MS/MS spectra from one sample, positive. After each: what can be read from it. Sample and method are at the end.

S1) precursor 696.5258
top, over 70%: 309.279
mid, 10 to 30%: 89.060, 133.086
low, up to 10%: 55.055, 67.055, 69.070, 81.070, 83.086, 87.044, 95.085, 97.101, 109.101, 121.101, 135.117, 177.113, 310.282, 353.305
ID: [M+NH4]+ of C36H70O11; a weak lead is CCCCCCCCC=CCCCCCCCC(=O)OCCOCCOCCOCCOCCOCCOCCOCCOCCO or something close to it. Likely class: Fatty Acyls. RT = 402 s.
Chance of each structure for C36H70O11 [M+NH4]+: CCCCCCCCC=CCCCCCCCC(=O)OCCOCCOCCOCCOCCOCCOCCOCCOCCO, p=65%; none of these, p=35%
Peak formulas, by exact mass: 89.060: C4H9O2+; 133.086: C6H13O3+; 309.279: C20H37O2+

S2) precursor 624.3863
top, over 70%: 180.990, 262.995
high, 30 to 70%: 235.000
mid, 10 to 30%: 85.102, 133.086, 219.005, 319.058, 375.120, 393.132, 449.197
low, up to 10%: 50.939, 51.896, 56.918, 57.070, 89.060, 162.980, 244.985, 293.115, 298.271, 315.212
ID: Ion formula probably C30H59NO10P+. RT = 390 s.
Peak formulas, by exact mass: 57.070: C4H9+; 85.102: C6H13+; 89.060: C4H9O2+; 133.086: C6H13O3+; 162.980: C4H4O5P+; 180.990: C4H6O6P+; 219.005: C7H8O6P+; 235.000: C7H8O7P+; 244.985: C8H6O7P+; 262.995: C8H8O8P+; 293.115: C12H22O6P+; 315.212: C24H27+; 319.058: C12H16O8P+

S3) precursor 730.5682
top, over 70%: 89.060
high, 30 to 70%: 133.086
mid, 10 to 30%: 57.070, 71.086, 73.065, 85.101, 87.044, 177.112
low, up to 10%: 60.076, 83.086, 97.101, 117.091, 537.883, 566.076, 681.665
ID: [M+NH4]+ of C37H76O12; a weak lead is CCCCCCCCCCCCCCCOCCOCCOCCOCCOCCOCCOCCOCCOCCOCCOCCO or something close to it. Likely class: Organooxygen compounds. RT = 397 s.
Chance of each structure for C37H76O12 [M+NH4]+: CCCCCCCCCCCCCCCOCCOCCOCCOCCOCCOCCOCCOCCOCCOCCOCCO, p=53%; none of these, p=47%
Peak formulas, by exact mass: 57.070: C4H9+; 71.086: C5H11+; 73.065: C4H9O+; 83.086: C6H11+; 85.101: C6H13+; 87.044: C4H7O2+; 89.060: C4H9O2+; 97.101: C7H13+; 117.091: C6H13O2+; 133.086: C6H13O3+; 177.112: C8H17O4+

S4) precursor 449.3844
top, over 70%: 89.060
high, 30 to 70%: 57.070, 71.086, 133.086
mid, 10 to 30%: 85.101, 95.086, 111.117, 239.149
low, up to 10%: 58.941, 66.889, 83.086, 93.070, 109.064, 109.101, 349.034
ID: [M+H]+ of C25H52O6; a weak lead is CCCCCCCCCCCCCCCOCCOCCOCCOCCOCCO or something close to it. Likely class: Organooxygen compounds. RT = 405 s.
Chance of each structure for C25H52O6 [M+H]+: CCCCCCCCCCCCCCCOCCOCCOCCOCCOCCO, p=60%; none of these, p=40%
Peak formulas, by exact mass: 57.070: C4H9+; 71.086: C5H11+; 83.086: C6H11+; 85.101: C6H13+; 93.070: C7H9+; 95.086: C7H11+; 109.064: C7H9O+; 109.101: C8H13+; 111.117: C8H15+; 239.149: C10H23O6+

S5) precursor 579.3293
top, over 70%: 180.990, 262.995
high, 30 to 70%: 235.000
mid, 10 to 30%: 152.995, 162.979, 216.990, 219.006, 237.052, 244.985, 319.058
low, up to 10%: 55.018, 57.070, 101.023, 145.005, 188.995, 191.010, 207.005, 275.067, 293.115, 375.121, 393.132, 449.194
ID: Ion formula probably C28H52O10P+. RT = 389 s.
Peak formulas, by exact mass: 55.018: C3H3O+; 57.070: C4H9+; 145.005: C5H6O3P+; 152.995: C3H6O5P+; 162.979: C4H4O5P+; 180.990: C4H6O6P+; 188.995: C6H6O5P+; 191.010: C6H8O5P+; 207.005: C6H8O6P+; 216.990: C7H6O6P+; 219.006: C7H8O6P+; 235.000: C7H8O7P+; 237.052: C8H14O6P+; 244.985: C8H6O7P+; 262.995: C8H8O8P+; 293.115: C12H22O6P+; 393.132: C16H26O9P+; 449.194: C20H34O9P+

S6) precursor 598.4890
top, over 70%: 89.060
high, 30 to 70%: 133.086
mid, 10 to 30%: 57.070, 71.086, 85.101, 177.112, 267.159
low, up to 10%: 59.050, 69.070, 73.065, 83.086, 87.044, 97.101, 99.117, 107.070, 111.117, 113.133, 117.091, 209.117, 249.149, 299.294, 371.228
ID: [M+NH4]+ of C31H64O9; a weak lead is CCCCCCCCCCCCCCCOCCOCCOCCOCCOCCOCCOCCOCCO or something close to it. Likely class: Organooxygen compounds. RT = 401 s.
Chance of each structure for C31H64O9 [M+NH4]+: CCCCCCCCCCCCCCCOCCOCCOCCOCCOCCOCCOCCOCCO, p=63%; none of these, p=37%
Peak formulas, by exact mass: 57.070: C4H9+; 71.086: C5H11+; 73.065: C4H9O+; 83.086: C6H11+; 85.101: C6H13+; 87.044: C4H7O2+; 97.101: C7H13+; 111.117: C8H15+; 117.091: C6H13O2+; 209.117: C12H17O3+; 249.149: C15H21O3+; 267.159: C15H23O4+

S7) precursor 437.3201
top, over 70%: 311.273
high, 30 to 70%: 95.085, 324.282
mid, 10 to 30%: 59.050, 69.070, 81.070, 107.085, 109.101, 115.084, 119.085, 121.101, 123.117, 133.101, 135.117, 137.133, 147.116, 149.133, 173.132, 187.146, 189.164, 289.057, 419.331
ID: Ranked ion formulas (unconfirmed): C33H41+ (85% of fragment height). Assuming C33H41+: fragments: 311.273 C23H35+, 189.164 C14H21+, 173.132 C13H17+, 149.133 C11H17+, 147.116 C11H15+, 137.133 C10H17+, 135.117 C10H15+, 133.101 C10H13+, 123.117 C9H15+, 121.101 C9H13+, 119.085 C9H11+, 109.101 C8H13+, 107.085 C8H11+, 95.085 C7H11+, 81.070 C6H9+, 69.070 C5H9+. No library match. RT = 409 s

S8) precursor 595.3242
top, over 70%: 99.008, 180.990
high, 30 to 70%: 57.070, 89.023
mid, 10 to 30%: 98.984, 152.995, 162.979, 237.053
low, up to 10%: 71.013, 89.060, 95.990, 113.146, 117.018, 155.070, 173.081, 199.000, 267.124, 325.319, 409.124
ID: Ion formula probably C28H52O11P+. RT = 394 s.
Peak formulas, by exact mass: 57.070: C4H9+; 71.013: C3H3O2+; 89.023: C3H5O3+; 89.060: C4H9O2+; 98.984: H4O4P+; 99.008: C4H3O3+; 117.018: C4H5O4+; 152.995: C3H6O5P+; 155.070: C8H11O3+; 162.979: C4H4O5P+; 173.081: C8H13O4+; 180.990: C4H6O6P+; 199.000: C4H8O7P+; 237.053: C8H14O6P+

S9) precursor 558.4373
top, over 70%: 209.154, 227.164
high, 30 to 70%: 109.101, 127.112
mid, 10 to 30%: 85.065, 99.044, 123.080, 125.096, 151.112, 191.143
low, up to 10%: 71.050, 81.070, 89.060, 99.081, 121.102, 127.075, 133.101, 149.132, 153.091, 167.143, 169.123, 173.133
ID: Ranked ion formulas (unconfirmed): C31H60NO7+ (100% of fragment height). Assuming C31H60NO7+: fragment formulas: 227.164 C13H23O3+, 209.154 C13H21O2+, 191.143 C13H19O+, 173.133 C13H17+, 169.123 C10H17O2+, 167.143 C11H19O+, 153.091 C9H13O2+, 151.112 C10H15O+, 149.132 C11H17+, 133.101 C10H13+, 127.112 C8H15O+, 127.075 C7H11O2+, 125.096 C8H13O+, 123.080 C8H11O+, 121.102 C9H13+, 109.101 C8H13+, 99.081 C6H11O+, 99.044 C5H7O2+, 85.065 C5H9O+, 81.070 C6H9+, 71.050 C4H7O+. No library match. RT = 404 s

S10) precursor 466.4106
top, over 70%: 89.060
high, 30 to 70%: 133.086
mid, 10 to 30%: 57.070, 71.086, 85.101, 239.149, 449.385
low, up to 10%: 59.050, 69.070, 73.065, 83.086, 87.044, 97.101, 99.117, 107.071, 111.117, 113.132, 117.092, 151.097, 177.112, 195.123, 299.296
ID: [M+NH4]+ of C25H52O6; a weak lead is CCCCCCCCCCCCCCCOCCOCCOCCOCCOCCO or something close to it. Likely class: Organooxygen compounds. RT = 404 s.
Chance of each structure for C25H52O6 [M+NH4]+: CCCCCCCCCCCCCCCOCCOCCOCCOCCOCCO, p=55%; none of these, p=45%
Peak formulas, by exact mass: 57.070: C4H9+; 71.086: C5H11+; 85.101: C6H13+; 97.101: C7H13+; 239.149: C10H23O6+; 449.385: C25H53O6+ loss of NH3

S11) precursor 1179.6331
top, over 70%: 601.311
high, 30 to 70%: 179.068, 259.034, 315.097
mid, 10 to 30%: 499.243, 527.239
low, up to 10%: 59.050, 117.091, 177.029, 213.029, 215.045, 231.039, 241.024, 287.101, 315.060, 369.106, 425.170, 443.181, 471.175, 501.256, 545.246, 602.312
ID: Likely formula C28H51O10P ([2M+Na]+, ion C56H102NaO20P2+). Another ion of the same compound would help confirm this. RT = 389 s.
Peak formulas, by exact mass: 59.050: C3H7O+; 177.029: C4H11NaO4P+; 179.068: C8H12NaO3+; 213.029: C7H11NaO4P+; 259.034: C8H13NaO6P+; 315.097: C12H21NaO6P+

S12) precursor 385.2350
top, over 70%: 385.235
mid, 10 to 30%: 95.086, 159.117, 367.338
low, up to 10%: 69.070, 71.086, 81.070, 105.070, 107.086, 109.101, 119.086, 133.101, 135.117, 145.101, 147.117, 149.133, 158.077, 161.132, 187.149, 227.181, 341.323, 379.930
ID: Likely formula C22H34O4 ([M+Na]+, ion C22H34NaO4+). RT = 413 s.
Chance of each structure for C22H34O4 [M+Na]+: Diheptyl phthalate, CCCCCCCOC(=O)c1ccccc1C(=O)OCCCCCCC, p=11%; diheptyl benzene-1,4-dicarboxylate, CCCCCCCOC(=O)c1ccc(C(=O)OCCCCCCC)cc1, p=8%; Diisoheptyl phthalate, CC(C)CCCCOC(=O)c1ccccc1C(=O)OCCCCC(C)C, p=4%; none of these, p=77%
Peak formulas, by exact mass: 69.070: C5H9+; 71.086: C5H11+; 81.070: C6H9+; 95.086: C7H11+; 105.070: C8H9+; 107.086: C8H11+; 109.101: C8H13+; 119.086: C9H11+; 133.101: C10H13+; 135.117: C10H15+; 145.101: C11H13+; 147.117: C11H15+; 149.133: C11H17+; 159.117: C12H15+; 161.132: C12H17+; 187.149: C14H19+; 385.235: C22H34NaO4+ precursor

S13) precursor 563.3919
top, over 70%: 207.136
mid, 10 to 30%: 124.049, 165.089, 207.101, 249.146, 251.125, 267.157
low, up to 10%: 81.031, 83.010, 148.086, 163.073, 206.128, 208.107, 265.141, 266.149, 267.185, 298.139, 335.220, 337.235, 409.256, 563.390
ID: Ranked ion formulas (unconfirmed): C31H56NaO7+ (91% of fragment height). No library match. RT = 401 s

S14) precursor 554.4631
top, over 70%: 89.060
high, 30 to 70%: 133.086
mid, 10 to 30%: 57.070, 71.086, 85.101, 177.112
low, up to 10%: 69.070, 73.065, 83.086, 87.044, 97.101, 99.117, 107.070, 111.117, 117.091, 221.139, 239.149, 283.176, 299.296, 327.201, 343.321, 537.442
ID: [M+NH4]+ of C29H60O8; a weak lead is CCCCCCCCCCCCCCCOCCOCCOCCOCCOCCOCCOCCO or something close to it. Likely class: Organooxygen compounds. RT = 402 s.
Chance of each structure for C29H60O8 [M+NH4]+: CCCCCCCCCCCCCCCOCCOCCOCCOCCOCCOCCOCCO, p=65%; none of these, p=35%
Peak formulas, by exact mass: 57.070: C4H9+; 71.086: C5H11+; 73.065: C4H9O+; 83.086: C6H11+; 85.101: C6H13+; 97.101: C7H13+; 117.091: C6H13O2+; 327.201: C14H31O8+

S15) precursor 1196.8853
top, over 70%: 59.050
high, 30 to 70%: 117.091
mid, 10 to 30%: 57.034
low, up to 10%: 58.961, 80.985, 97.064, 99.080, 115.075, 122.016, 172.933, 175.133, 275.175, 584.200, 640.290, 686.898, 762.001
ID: Tentatively CC(O)COC(C)COC(C)COC(C)COC(C)COC(C)COC(C)COC(C)COC(C)COC(C)COC(C)COC(C)COC(C)COC(C)COC(C)COC(C)COC(C)COC(C)COC(C)COC(C)CO (C60H122O21, [M+NH4]+). Likely class: Organooxygen compounds. RT = 390 s.
Chance of each structure for C60H122O21 [M+NH4]+: CC(O)COC(C)COC(C)COC(C)COC(C)COC(C)COC(C)COC(C)COC(C)COC(C)COC(C)COC(C)COC(C)COC(C)COC(C)COC(C)COC(C)COC(C)COC(C)COC(C)CO, p=51%; none of these, p=49%
Peak formulas, by exact mass: 57.034: C3H5O+; 59.050: C3H7O+; 97.064: C6H9O+; 99.080: C6H11O+; 115.075: C6H11O2+; 117.091: C6H13O2+; 175.133: C9H19O3+

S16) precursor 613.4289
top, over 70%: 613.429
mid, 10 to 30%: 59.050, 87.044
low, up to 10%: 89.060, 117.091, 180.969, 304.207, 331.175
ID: Likely formula C32H62O9 ([M+Na]+, ion C32H62NaO9+). Likely class: Fatty Acyls. Another ion of the same compound would help confirm this. RT = 405 s.
Peak formulas, by exact mass: 59.050: C3H7O+; 87.044: C4H7O2+; 117.091: C6H13O2+; 331.175: C16H27O7+; 613.429: C32H62NaO9+ precursor

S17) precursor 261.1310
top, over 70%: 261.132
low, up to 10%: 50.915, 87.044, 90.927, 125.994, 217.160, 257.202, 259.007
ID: Ion formula probably C10H22NaO6+. Another ion of the same compound would help confirm this. RT = 410 s

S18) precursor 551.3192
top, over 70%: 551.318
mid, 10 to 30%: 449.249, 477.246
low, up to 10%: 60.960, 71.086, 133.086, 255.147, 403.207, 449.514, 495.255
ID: Ion formula probably C28H48NaO9+. Another ion of the same compound would help confirm this. RT = 397 s

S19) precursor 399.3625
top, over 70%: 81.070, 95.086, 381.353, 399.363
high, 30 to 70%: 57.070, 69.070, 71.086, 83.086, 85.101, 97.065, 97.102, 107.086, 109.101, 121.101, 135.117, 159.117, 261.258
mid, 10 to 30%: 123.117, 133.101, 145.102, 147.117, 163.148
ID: Composition C28H47O+; not identified further. Likely class: Steroids and steroid derivatives. RT = 406 s.
Peak formulas, by exact mass: 57.070: C4H9+; 69.070: C5H9+; 71.086: C5H11+; 81.070: C6H9+; 83.086: C6H11+; 85.101: C6H13+; 95.086: C7H11+; 97.065: C6H9O+; 97.102: C7H13+; 107.086: C8H11+; 109.101: C8H13+; 121.101: C9H13+; 123.117: C9H15+; 133.101: C10H13+; 135.117: C10H15+; 145.102: C11H13+; 147.117: C11H15+; 159.117: C12H15+; 163.148: C12H19+; 261.258: C19H33+; 399.363: C28H47O+ precursor

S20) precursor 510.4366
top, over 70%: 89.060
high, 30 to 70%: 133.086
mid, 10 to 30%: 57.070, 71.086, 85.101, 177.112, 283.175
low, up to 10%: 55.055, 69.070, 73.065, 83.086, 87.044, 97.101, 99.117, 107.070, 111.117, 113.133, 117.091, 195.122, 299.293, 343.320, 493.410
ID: [M+NH4]+ of C27H56O7; a weak lead is CCCCCCCCCCCCCCCOCCOCCOCCOCCOCCOCCO or something close to it. Likely class: Organooxygen compounds. RT = 403 s.
Chance of each structure for C27H56O7 [M+NH4]+: CCCCCCCCCCCCCCCOCCOCCOCCOCCOCCOCCO, p=64%; none of these, p=36%
Peak formulas, by exact mass: 57.070: C4H9+; 71.086: C5H11+; 73.065: C4H9O+; 83.086: C6H11+; 85.101: C6H13+; 97.101: C7H13+; 283.175: C12H27O7+; 493.410: C27H57O7+ loss of NH3

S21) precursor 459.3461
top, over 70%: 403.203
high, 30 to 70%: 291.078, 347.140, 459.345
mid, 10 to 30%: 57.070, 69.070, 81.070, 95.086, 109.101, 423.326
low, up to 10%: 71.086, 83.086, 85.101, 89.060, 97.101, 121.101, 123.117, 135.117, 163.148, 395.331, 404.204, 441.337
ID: Composition C29H47O4+; not identified further. A better scan would help confirm this. Some main peaks are unassigned, so the spectrum may be mixed. RT = 409 s

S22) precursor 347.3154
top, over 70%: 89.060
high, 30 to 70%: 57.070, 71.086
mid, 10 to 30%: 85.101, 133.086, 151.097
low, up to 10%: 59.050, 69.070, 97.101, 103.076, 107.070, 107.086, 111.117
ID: [M+H]+ of C20H42O4; probably 2-[2-(2-tetradecoxyethoxy)ethoxy]ethanol, CCCCCCCCCCCCCCOCCOCCOCCO or a near isomer. Likely class: Organooxygen compounds. RT = 391 s.
Chance of each structure for C20H42O4 [M+H]+: 2-[2-(2-tetradecoxyethoxy)ethoxy]ethanol, CCCCCCCCCCCCCCOCCOCCOCCO, p=71%; none of these, p=29%
Peak formulas, by exact mass: 57.070: C4H9+; 59.050: C3H7O+; 69.070: C5H9+; 71.086: C5H11+; 85.101: C6H13+; 97.101: C7H13+; 103.076: C5H11O2+; 107.070: C4H11O3+; 107.086: C8H11+; 111.117: C8H15+; 151.097: C6H15O4+

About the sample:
Species: Homo sapiens
Acquired on: Q Exactive
This injection: treatment: bacteriophage therapy with antibiotics; extract: ethanol-water (1:1); method: C18 reverse phase, positive ESI, Q Exactive; material: skin swab; time: day 17; clinical group: Staphylococcus aureus device infection
Dataset: Bacteriophage
Repository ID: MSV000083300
